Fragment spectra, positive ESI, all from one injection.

Scan(title=1, pepmass=544.3356, energy=27.5, m_z=np.array([55.922,86.097,91.951,94.017,104.107,146.983,184.074,224.153,303.158,402.045,485.268,533.774]), height=np.array([7,23,25,7,100,13,60,9,10,9,28,9]), ion=["","C5H12N+","","","C5H14NO+","C2H5NaO4P+","","","C11H28O7P+","","C23H43NaO7P+ (loss of C3H9N)",""])
-> Likely the lipid LPC 18:1 (C26H52NO7P, [M+Na]+). This ion alone may not settle the call. Retention 4.0 min.

Scan(title=2, pepmass=487.2772, charge="1+", energy=27.5, m_z=np.array([85.102,91.951,146.982,238.811,280.952,341.306,361.124,366.035,443.252,487.281]), height=np.array([2,8,42,3,3,23,3,3,3,100]), ion=["C6H13+","","C2H5NaO4P+","","","C21H41O3+","","","C21H41NaO6P+ (loss of C2H4O)","C23H45NaO7P+ (precursor)"])
-> Ion C23H45NaO7P+, likely [M+Na]+ of C23H45O7P; structure open. Class: Glycerophospholipids. Retention 4.0 min.
Chance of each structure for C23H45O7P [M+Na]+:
  19% CCCCCCCCCCCCCCCCCC(=O)OCC(O)COP1(=O)OCCO1 (in silico)
  81% none of these

Scan(title=3, pepmass=562.3241, charge="1+", energy=27.5, m_z=np.array([86.097,91.952,104.107,162.956,503.254,562.327]), height=np.array([18,2,100,3,14,3]), ion=["C5H12N+","","C5H14NO+","","C23H45KO7P+ (loss of C3H9N)","C26H54KNO7P+ (precursor)"])
-> Tentatively the lipid LPC 18:0 (C26H54NO7P, [M+K]+). Retention 4.0 min.

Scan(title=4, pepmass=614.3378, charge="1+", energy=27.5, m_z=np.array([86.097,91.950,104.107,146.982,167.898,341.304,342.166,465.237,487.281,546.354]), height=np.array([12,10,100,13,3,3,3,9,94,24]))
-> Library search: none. Formula: undetermined. Retention 4.0 min.

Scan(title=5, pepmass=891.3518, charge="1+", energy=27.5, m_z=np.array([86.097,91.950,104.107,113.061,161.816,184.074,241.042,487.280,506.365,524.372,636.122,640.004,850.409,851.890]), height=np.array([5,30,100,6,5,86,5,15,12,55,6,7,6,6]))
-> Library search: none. Formula: undetermined. Retention 4.0 min.

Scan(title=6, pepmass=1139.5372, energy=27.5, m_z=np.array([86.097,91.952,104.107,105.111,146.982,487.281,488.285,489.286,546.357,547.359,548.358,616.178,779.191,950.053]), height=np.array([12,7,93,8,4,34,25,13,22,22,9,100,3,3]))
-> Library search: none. Formula: undetermined. The spectrum may be mixed. Retention 4.0 min.

Scan(title=7, pepmass=584.4681, charge="1+", energy=27.5, m_z=np.array([57.070,71.086,73.065,83.086,85.102,87.044,89.060,91.949,91.955,97.102,99.117,117.091,133.086,177.112]), height=np.array([19,25,7,4,15,4,100,11,6,5,3,4,40,13]), ion=["C4H9+","C5H11+","C4H9O+","C6H11+","C6H13+","C4H7O2+","C4H9O2+","","","C7H13+","","C6H13O2+","C6H13O3+","C8H17O4+"])
-> [M+NH4]+ of C30H62O9; a weak lead is CCCCCCCCCCCCCCOCCOCCOCCOCCOCCOCCOCCOCCO or something close to it. Class: Organooxygen compounds. Retention 4.0 min.
Chance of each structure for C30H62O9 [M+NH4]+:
  60% CCCCCCCCCCCCCCOCCOCCOCCOCCOCCOCCOCCOCCO
  40% none of these

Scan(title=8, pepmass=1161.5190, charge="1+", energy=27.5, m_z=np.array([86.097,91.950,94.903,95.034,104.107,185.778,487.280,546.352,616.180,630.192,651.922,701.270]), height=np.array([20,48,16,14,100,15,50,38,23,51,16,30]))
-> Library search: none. Formula: undetermined. Retention 4.0 min.

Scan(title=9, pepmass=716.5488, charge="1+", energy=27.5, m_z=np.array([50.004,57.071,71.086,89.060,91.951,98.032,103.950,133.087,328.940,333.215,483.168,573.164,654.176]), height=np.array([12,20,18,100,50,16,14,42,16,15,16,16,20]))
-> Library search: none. Formula: undetermined. Retention 4.0 min.

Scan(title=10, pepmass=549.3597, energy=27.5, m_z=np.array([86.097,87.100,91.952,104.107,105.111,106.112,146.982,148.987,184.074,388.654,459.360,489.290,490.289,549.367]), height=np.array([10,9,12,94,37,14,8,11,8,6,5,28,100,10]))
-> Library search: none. Formula: undetermined. Mass differences fit C3H9N to 490.289. Retention 4.0 min.

Scan(title=11, pepmass=672.5235, charge="1+", energy=27.5, m_z=np.array([57.070,65.028,71.086,73.065,89.060,91.952,133.087,213.787,398.036,455.668]), height=np.array([20,13,33,18,69,100,51,15,17,19]), ion=["C4H9+","","C5H11+","C4H9O+","C4H9O2+","","C6H13O3+","","",""])
-> Ion C34H74NO11+, likely [M+NH4]+ of C34H70O11; structure open. Retention 4.0 min.
Chance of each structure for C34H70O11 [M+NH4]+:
  16% CCCCCCCCCCCCCCOCCOCCOCCOCCOCCOCCOCCOCCOCCOCCO
  84% none of these

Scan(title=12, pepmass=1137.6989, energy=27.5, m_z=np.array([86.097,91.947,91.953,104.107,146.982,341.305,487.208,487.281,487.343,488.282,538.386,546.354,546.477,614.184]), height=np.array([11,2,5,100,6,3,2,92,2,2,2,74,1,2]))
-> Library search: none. Formula: undetermined. Retention 4.0 min.

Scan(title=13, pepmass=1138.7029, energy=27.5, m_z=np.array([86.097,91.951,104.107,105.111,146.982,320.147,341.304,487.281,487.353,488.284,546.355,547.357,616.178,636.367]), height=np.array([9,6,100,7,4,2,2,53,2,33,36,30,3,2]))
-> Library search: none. Formula: undetermined. Retention 4.0 min.

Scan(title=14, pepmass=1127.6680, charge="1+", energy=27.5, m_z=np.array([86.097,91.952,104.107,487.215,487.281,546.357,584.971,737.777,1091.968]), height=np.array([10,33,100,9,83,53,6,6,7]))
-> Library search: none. Formula: undetermined. Retention 4.0 min.

Scan(title=15, pepmass=341.3030, charge="1+", energy=27.5, m_z=np.array([57.034,57.070,69.070,71.086,81.070,83.086,85.101,91.950,95.086,97.102,109.101,111.117,299.064,341.306]), height=np.array([5,23,3,21,6,6,16,6,10,6,7,4,4,100]), ion=["C3H5O+","C4H9+","C5H9+","C5H11+","C6H9+","C6H11+","C6H13+","","C7H11+","C7H13+","C8H13+","C8H15+","","C21H41O3+ (precursor)"])
-> Tentative composition C21H41O3+. Retention 4.1 min.

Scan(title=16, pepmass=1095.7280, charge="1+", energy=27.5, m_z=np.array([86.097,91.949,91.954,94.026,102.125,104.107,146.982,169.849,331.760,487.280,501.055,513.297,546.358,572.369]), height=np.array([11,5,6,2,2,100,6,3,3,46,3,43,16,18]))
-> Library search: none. Formula: undetermined. Retention 4.1 min.

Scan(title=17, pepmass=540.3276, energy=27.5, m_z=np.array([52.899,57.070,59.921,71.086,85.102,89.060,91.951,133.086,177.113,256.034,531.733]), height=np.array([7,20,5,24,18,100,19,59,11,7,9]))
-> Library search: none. Candidate ion formulas, none certain: C25H51NO9P+ 0.44; C27H46N3O8+ 0.08. Retention 4.1 min.

Scan(title=18, pepmass=540.4467, energy=27.5, m_z=np.array([57.070,71.086,85.101,89.060,91.949,91.954,133.087,138.850,177.113]), height=np.array([14,32,10,100,9,10,57,7,16]), ion=["C4H9+","C5H11+","C6H13+","","","","","",""])
-> [M+NH4]+ of C28H58O8; a weak lead is CCCCCCCCCCCCCCOCCOCCOCCOCCOCCOCCOCCO or something close to it. Class: Organooxygen compounds. The spectrum may be mixed. Retention 4.1 min.
Chance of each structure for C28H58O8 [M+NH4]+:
  61% CCCCCCCCCCCCCCOCCOCCOCCOCCOCCOCCOCCO
  39% none of these

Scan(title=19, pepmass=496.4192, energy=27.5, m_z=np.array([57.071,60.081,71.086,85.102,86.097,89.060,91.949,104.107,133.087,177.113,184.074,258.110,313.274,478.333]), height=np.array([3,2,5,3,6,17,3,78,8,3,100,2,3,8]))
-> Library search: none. Formula: undetermined. The spectrum may be mixed. Retention 4.1 min.

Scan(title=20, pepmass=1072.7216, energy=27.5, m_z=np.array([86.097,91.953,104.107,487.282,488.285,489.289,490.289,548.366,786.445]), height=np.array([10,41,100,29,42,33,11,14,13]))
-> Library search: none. Formula: undetermined. Retention 4.1 min.

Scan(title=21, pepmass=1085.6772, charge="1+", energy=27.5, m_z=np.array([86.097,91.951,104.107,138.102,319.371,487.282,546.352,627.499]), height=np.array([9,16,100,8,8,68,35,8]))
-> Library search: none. Formula: undetermined. Retention 4.1 min.

Scan(title=22, pepmass=506.3600, charge="1+", energy=27.5, m_z=np.array([86.097,125.000,163.016,447.288,465.234,506.362]), height=np.array([45,6,11,12,7,100]), ion=["C5H12N+","C2H6O4P+","C5H8O4P+","C23H44O6P+ (loss of C3H9N)","","C26H53NO6P+ (precursor)"])
-> The ion is C26H53NO6P+. Class: Glycerophospholipids. Retention 4.2 min.

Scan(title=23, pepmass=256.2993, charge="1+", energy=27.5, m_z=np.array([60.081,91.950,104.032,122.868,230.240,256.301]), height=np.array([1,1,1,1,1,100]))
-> The ion is C17H38N+. Retention 4.2 min.

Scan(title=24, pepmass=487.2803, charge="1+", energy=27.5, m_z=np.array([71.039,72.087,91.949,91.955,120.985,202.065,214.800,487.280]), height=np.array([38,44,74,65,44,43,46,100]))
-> Tentative composition C23H45NaO7P+. A better scan would help confirm this. Some main peaks are unassigned, so the spectrum may be mixed. Retention 4.4 min.

Scan(title=25, pepmass=560.3691, charge="1+", energy=27.5, m_z=np.array([66.021,86.097,91.952,104.107,146.982,330.657,335.354,355.322,501.222,501.297,560.366]), height=np.array([2,16,7,100,13,3,3,8,3,79,5]), ion=["","C5H12N+","","C5H14NO+","C2H5NaO4P+","","","C22H43O3+","","C24H47NaO7P+ (loss of C3H9N)","C27H56NNaO7P+ (precursor)"])
-> Ion C27H56NNaO7P+, likely [M+Na]+ of C27H56NO7P; structure open. Class: Glycerophospholipids. Retention 4.4 min.

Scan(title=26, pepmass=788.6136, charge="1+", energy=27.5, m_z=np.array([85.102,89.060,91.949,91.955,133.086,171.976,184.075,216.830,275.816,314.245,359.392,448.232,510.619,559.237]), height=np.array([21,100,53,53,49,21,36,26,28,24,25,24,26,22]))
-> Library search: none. Formula: undetermined. Retention 4.5 min.

Scan(title=27, pepmass=744.5876, charge="1+", energy=27.5, m_z=np.array([57.070,71.086,81.981,89.060,91.950,133.086,154.053,413.345]), height=np.array([13,25,11,100,48,40,12,16]), ion=["C4H9+","C5H11+","","C4H9O2+","","C6H13O3+","",""])
-> [M+NH4]+ of C38H78O12; a weak lead is CCCCCCCCCCCCCCCCOCCOCCOCCOCCOCCOCCOCCOCCOCCOCCOCCO or something close to it. Class: Organooxygen compounds. Retention 4.6 min.
Chance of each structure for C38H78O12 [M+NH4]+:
  60% CCCCCCCCCCCCCCCCOCCOCCOCCOCCOCCOCCOCCOCCOCCOCCOCCO
  40% none of these

Scan(title=28, pepmass=538.3901, charge="1+", energy=27.5, m_z=np.array([86.097,91.953,104.107,135.828,184.074,357.352,520.377,538.390]), height=np.array([11,10,76,5,100,5,7,11]), ion=["C5H12N+","","C5H14NO+","","C5H15NO4P+","C26H45+","C27H55NO6P+ (loss of H2O)","C27H57NO7P+ (precursor)"])
-> Tentatively the lipid LPC 19:0 (C27H56NO7P, [M+H]+). Retention 4.6 min.

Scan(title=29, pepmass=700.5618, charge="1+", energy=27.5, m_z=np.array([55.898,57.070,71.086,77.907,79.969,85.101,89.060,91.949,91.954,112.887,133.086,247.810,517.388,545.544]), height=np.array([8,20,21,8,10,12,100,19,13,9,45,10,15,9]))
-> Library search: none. Formula: undetermined. Retention 4.6 min.

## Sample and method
MS platform: Thermo Q Exactive Orbitrap
Run type: pooled QC
This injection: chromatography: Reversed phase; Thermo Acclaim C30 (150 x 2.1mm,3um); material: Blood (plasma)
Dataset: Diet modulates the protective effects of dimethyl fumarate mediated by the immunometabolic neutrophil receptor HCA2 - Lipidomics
